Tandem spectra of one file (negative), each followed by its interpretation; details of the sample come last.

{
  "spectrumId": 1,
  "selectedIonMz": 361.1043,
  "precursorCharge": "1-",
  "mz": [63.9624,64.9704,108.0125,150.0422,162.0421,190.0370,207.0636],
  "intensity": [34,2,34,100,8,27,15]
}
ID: Fragments with one fitting formula: 162.0421 C6H4N5O-. Candidate ion formulas, none certain: C18H21N2O2S2- (83% of fragment height). Elutes at 6.3 min. Collision energy 77.

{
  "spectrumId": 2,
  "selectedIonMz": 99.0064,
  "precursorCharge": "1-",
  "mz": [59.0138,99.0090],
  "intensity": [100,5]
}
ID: Ion C4H3O3-, likely [M-H]- of C4H4O3; structure open. Elutes at 6.3 min. Collision energy 77.

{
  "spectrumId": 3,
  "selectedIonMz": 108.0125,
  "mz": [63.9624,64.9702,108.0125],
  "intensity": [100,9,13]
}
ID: [M-H]- of C2H7NO2S, probably Hypotaurine, NCCS(=O)O. Elutes at 6.3 min. Collision energy 77.
Annotated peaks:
64.9702 HO2S- loss of C2H5N
108.0125 precursor
Structure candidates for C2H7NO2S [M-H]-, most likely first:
0.72 Hypotaurine, NCCS(=O)O
0.13 [methyl(sulfino)amino]methane, CN(C)S(=O)O
0.03 CCN[SH](=O)=O
0.12 something else

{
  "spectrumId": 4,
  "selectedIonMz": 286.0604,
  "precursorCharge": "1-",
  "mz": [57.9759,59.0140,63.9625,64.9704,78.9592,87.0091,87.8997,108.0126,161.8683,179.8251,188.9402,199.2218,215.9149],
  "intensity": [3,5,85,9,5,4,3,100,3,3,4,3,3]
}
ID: Candidate ion formulas, none certain: C8H16NO8S- (69% of fragment height). If C8H16NO8S-: peaks explained: 108.0126 C2H6NO2S-, 64.9704 HO2S-, 59.0140 C2H3O2-. Elutes at 6.3 min. Collision energy 77.

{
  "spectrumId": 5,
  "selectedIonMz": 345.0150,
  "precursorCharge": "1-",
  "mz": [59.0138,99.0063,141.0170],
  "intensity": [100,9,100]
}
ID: Likely salt cluster ion: C8H13O9Na4-. Elutes at 6.4 min. Collision energy 77.

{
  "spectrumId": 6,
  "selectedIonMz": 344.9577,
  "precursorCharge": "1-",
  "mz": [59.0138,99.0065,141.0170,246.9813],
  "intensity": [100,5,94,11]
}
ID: Fragments with one fitting formula: 59.0138 C2H3O2-. The spectrum may be mixed. Elutes at 6.3 min. Collision energy 77.

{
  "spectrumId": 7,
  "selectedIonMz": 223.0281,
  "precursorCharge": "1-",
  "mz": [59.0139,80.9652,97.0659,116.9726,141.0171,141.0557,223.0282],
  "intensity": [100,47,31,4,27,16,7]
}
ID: Ion C7H11O6S-, likely [M-H]- of C7H12O6S; structure open. The spectrum may be mixed. Elutes at 6.3 min. Collision energy 77.
Annotated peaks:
59.0139 C2H3O2-
80.9652 HO3S-
97.0659 C6H9O-
141.0557 C7H9O3- loss of H2O3S
223.0282 precursor

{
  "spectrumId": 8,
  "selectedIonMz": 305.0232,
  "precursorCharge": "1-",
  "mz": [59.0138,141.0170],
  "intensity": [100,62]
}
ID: Likely salt cluster ion: C8H12O8Na3-. Elutes at 6.4 min. Collision energy 77.

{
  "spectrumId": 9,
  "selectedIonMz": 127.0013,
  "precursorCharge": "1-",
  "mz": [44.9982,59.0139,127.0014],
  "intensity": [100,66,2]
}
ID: Likely salt cluster ion: C3H4O4Na-. Elutes at 6.4 min. Collision energy 77.

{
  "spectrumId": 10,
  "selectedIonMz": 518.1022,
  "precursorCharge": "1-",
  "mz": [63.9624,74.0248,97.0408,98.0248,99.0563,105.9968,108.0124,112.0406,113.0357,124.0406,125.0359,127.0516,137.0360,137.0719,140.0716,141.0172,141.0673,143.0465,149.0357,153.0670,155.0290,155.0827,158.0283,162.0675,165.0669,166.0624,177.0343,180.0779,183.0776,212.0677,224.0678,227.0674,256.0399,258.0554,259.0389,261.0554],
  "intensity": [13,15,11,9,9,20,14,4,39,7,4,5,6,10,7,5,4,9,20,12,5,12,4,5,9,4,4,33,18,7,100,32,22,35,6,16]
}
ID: Ion C18H24N5O9S2-, likely [M-H]- of C18H25N5O9S2; structure open. Elutes at 6.3 min. Collision energy 77.
Annotated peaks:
74.0248 C2H4NO2-
97.0408 C4H5N2O-
98.0248 C4H4NO2-
99.0563 C4H7N2O-
105.9968 C2H4NO2S-
108.0124 C2H6NO2S-
112.0406 C5H6NO2-
113.0357 C4H5N2O2-
124.0406 C6H6NO2-
125.0359 C5H5N2O2-
127.0516 C5H7N2O2-
137.0360 C6H5N2O2-
137.0719 C7H9N2O-
140.0716 C7H10NO2-
141.0172 C2H9N2OS2-
143.0465 C5H7N2O3-
149.0357 C7H5N2O2-
153.0670 C7H9N2O2-
155.0290 C6H7N2OS-
155.0827 C7H11N2O2-
162.0675 C8H8N3O-
165.0669 C8H9N2O2-
180.0779 C8H10N3O2-
183.0776 C8H11N2O3-
212.0677 C8H10N3O4-
224.0678 C9H10N3O4-
Structure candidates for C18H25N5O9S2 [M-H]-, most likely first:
0.13 N#CCCC(=O)NC(CSSCC(NC(=O)CCC=O)C(=O)NCC(=O)O)C(=O)NCC(=O)O (in silico)
0.87 something else

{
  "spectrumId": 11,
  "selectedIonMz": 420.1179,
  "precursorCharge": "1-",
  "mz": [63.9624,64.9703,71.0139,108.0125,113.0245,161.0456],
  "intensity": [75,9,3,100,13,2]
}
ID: Fragments with one fitting formula: 113.0245 C5H5O3-. Candidate ion formulas, none certain: C13H26NO12S- (100% of fragment height). Elutes at 6.3 min. Collision energy 77.

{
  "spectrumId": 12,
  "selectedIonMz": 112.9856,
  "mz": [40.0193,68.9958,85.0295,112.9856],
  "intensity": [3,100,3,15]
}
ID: [M-H]- of C2HF3O2, probably Trifluoroacetic acid, O=C(O)C(F)(F)F. Likely class: Carboxylic acids and derivatives. Elutes at 6.4 min. Collision energy 77.
Annotated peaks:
68.9958 CF3- loss of CO2
112.9856 precursor
Structure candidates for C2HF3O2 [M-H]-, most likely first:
0.82 Trifluoroacetic acid, O=C(O)C(F)(F)F
0.18 something else

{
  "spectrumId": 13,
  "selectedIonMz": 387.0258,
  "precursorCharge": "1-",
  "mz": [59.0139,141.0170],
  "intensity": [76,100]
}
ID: Likely salt cluster ion: C10H15O10Na4-. Elutes at 6.4 min. Collision energy 77.

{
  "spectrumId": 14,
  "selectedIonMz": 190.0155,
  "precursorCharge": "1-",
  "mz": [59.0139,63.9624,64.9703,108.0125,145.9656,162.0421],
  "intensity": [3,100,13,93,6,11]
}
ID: Best ion formula, uncertain: C4H7F3NO2S-. Elutes at 6.3 min. Collision energy 77.
Annotated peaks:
64.9703 HO2S-
108.0125 C2H6NO2S- loss of C2HF3
Structure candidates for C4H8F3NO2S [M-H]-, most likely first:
0.11 2,2,2-trifluoro-N,N-dimethylethanesulfonamide, CN(C)S(=O)(=O)CC(F)(F)F
0.07 CN(C)S(=O)(=O)C(F)C(F)F (in silico)
0.82 something else

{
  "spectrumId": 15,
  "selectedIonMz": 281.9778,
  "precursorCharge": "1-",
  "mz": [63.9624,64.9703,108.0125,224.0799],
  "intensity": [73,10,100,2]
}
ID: Likely calcium adduct ion: CaC5H8NO10-. Elutes at 6.3 min. Collision energy 77.

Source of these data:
Species: Mus musculus
Instrument: Thermo orbitrap exploris 240
Genotype: control (empty vector)
Time: 2 h
Material: differentiated brown adipocytes
Treatment: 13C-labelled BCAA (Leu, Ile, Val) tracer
Sample metadata: Cell; chromatography: HILIC; ACQUITY UPLC BEH Amide (100 × 2.1mm, 1.7um)
Study: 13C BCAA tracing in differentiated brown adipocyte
